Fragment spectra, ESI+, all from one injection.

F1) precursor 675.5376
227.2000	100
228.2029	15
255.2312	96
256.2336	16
Tentative composition C38H75O9+. Another ion of the same compound would help confirm this. Observed at 487 s.

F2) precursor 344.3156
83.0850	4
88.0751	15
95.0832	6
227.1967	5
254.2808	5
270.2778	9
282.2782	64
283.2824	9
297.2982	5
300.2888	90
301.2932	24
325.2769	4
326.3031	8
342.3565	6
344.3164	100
Main product ions: 300.2888 C18H38NO2+, 282.2782 C18H36NO+, 88.0751 C4H10NO+. C20H42NO3+; most likely C20H41NO3 as [M+H]+. No structure assigned. Observed at 309 s.
Candidates for C20H41NO3 [M+H]+, with the chance of each: 4-(hydroxymethyl)-2-methyl-6-tetradecyl-1,3-oxazinan-5-ol, CCCCCCCCCCCCCCC1OC(C)NC(CO)C1O 0.10; none of these 0.90

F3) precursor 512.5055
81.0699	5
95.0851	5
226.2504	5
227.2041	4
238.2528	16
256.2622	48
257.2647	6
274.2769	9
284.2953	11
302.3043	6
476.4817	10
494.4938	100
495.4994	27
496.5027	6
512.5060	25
Neutral losses: H2O to 494.4938, 2 H2O to 476.4817. C32H66NO3+; most likely C32H65NO3 as [M+H]+. No structure assigned. Class: Sphingolipids. Observed at 505 s.

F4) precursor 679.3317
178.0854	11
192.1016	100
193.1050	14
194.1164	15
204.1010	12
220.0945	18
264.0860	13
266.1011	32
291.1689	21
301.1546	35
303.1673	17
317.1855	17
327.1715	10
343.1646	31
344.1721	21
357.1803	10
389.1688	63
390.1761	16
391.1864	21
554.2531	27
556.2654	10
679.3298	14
Unassigned. Observed at 171 s.

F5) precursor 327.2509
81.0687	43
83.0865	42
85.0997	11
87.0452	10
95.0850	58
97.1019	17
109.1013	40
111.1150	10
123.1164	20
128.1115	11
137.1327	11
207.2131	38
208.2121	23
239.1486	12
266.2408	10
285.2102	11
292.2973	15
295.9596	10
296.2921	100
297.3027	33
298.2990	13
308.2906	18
Tentative composition C19H35O4+. A better scan would help confirm this. Observed at 309 s.

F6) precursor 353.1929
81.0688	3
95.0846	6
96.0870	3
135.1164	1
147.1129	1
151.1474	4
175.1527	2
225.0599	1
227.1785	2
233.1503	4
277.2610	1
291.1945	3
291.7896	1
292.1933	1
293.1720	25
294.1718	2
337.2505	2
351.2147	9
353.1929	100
Neutral losses: C2H4O2 to 293.1720. Tentative composition C17H30NaO6+. A better scan would help confirm this. Observed at 225 s.

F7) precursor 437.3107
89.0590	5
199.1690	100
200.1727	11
Tentatively CCCCCCCCCC(=O)OCCOCCOCCOCCOCCOCCO (C22H44O8, [M+H]+). Observed at 225 s.
Candidates for C22H44O8 [M+H]+, with the chance of each: CCCCCCCCCC(=O)OCCOCCOCCOCCOCCOCCO 0.57; none of these 0.43

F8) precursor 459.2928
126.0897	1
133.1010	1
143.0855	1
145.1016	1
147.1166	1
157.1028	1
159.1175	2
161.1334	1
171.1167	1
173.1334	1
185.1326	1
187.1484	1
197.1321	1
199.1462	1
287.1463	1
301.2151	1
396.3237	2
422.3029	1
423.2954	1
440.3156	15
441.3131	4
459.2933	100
Low-mass fragments fit 171.1167 C13H15+, 147.1166 C11H15+, 145.1016 C11H13+, 143.0855 C11H11+, 133.1010 C10H13+. Observed at 223 s.

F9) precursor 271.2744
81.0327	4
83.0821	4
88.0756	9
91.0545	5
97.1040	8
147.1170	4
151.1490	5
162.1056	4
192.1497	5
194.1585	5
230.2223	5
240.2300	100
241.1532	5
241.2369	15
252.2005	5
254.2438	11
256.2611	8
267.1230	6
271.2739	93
Fragment formulas: 91.0545 C7H7+, 88.0756 C4H10NO+. Tentative composition C16H35N2O+. Observed at 217 s.

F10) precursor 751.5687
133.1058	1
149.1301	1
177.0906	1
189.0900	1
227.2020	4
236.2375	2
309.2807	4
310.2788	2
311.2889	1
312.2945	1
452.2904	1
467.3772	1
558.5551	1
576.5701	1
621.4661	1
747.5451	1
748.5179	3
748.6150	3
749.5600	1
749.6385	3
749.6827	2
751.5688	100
Unknown. Observed at 522 s.

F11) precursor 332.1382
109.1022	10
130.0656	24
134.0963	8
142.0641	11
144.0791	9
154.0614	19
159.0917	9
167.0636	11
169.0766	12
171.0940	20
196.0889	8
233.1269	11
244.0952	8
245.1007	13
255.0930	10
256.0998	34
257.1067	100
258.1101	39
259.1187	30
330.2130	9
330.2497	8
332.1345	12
Neutral losses: C2H5NO2 to 257.1067. Low-mass fragments fit 142.0641 C10H8N+, 134.0963 C9H12N+, 130.0656 C9H8N+. Observed at 161 s.

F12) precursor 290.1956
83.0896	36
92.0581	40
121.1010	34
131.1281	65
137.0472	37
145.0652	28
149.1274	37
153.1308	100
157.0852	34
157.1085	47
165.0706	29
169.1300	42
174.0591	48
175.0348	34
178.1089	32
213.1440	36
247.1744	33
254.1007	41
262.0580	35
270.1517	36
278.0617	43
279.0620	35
Tentative composition C14H28NO5+. Much of the strong signal is not assigned to this ion. Observed at 173 s.

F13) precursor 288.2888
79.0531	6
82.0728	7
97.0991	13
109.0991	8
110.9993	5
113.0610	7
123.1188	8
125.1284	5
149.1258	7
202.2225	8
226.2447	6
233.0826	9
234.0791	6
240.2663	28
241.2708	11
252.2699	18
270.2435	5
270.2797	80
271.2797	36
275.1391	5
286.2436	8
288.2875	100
Main product ions: 270.2797 C17H36NO+, 79.0531 C6H7+. C17H38NO2+; most likely C17H37NO2 as [M+H]+. No structure assigned. Observed at 272 s.

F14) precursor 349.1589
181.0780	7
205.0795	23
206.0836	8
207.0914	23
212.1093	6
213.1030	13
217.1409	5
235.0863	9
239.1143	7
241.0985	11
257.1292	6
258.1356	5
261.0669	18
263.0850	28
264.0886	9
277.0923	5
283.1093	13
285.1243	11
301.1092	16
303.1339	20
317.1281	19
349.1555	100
No annotation. Observed at 161 s.

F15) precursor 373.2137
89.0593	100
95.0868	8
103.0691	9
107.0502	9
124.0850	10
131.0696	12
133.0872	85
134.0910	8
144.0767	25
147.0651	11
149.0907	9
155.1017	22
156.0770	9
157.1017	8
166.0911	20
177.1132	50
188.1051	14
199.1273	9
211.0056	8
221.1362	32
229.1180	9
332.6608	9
Likely magnesium adduct ion: MgC11H33N4O8+. Observed at 133 s.

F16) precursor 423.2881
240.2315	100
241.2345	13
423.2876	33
[M+H]+ of C20H42N2O5S; probably CCCCCCCCCCCC(=O)NCCC[N+](C)(C)CC(O)CS(=O)(=O)[O-] or a near isomer. Class: Fatty Acyls. Observed at 189 s.
Candidates for C20H42N2O5S [M+H]+, with the chance of each: CCCCCCCCCCCC(=O)NCCC[N+](C)(C)CC(O)CS(=O)(=O)[O-] 0.77; none of these 0.23

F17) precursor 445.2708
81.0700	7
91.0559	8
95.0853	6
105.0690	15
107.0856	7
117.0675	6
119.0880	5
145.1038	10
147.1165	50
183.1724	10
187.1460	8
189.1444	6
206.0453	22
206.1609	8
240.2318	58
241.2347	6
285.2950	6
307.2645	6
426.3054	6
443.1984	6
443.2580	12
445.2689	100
[M+Na]+ of C20H42N2O5S; probably CCCCCCCCCCCC(=O)NCCC[N+](C)(C)CC(O)CS(=O)(=O)[O-] or a near isomer. Another ion of the same compound would help confirm this. Observed at 189 s.

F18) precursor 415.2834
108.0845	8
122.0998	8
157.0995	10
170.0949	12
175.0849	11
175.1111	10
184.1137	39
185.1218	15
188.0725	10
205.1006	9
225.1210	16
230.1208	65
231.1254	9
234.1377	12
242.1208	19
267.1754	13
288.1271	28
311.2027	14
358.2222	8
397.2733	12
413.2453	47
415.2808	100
Neutral losses: H2O to 397.2733. Observed at 185 s.

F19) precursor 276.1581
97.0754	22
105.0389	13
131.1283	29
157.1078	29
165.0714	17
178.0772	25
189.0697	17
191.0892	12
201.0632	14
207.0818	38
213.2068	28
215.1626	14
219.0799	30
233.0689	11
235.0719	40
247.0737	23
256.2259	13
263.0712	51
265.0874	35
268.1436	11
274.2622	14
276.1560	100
Low-mass fragments fit 157.1078 C6H13N4O+, 131.1283 C5H15N4+, 97.0754 C5H9N2+. Observed at 185 s.

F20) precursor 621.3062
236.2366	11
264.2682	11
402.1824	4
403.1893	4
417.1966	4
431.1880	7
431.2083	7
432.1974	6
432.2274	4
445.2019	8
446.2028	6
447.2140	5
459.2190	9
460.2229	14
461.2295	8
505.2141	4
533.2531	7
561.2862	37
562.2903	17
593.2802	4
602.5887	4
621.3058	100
Neutral losses: C2H4O2 to 561.2862. Main product ions: 561.2862 C35H37N4O3+, 236.2366 C16H30N+. Tentative composition C37H41N4O5+. Observed at 434 s.
Candidates for C37H40N4O5 [M+H]+, with the chance of each: C=Cc1c(C)c2cc3nc(c4c5[nH]c(cc6nc(cc1[nH]2)C(C)=C6CC)c(C)c5C(=C)C4(O)C(=O)OC)C(CCC(=O)OCC)C3 0.39; none of these 0.61

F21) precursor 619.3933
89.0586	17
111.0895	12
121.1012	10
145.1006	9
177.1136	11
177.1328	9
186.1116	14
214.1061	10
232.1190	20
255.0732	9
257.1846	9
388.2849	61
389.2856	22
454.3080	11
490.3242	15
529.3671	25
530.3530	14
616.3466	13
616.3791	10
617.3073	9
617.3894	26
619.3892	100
Low-mass fragments fit 145.1006 C11H13+, 121.1012 C9H13+, 89.0586 C4H9O2+. Observed at 180 s.

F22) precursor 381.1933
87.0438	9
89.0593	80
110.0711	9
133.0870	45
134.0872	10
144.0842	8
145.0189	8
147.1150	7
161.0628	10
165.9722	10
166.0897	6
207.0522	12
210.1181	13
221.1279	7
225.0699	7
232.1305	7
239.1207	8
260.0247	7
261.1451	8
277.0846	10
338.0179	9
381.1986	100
Low-mass fragments fit 89.0593 C4H9O2+, 87.0438 C4H7O2+. Observed at 133 s.

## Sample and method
Species: Homo sapiens
Instrument: maXis
Study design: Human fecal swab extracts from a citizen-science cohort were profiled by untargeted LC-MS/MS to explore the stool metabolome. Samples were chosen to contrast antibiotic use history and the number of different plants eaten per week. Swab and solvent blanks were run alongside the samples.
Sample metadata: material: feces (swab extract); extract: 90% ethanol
Title: AMG 500 09202016
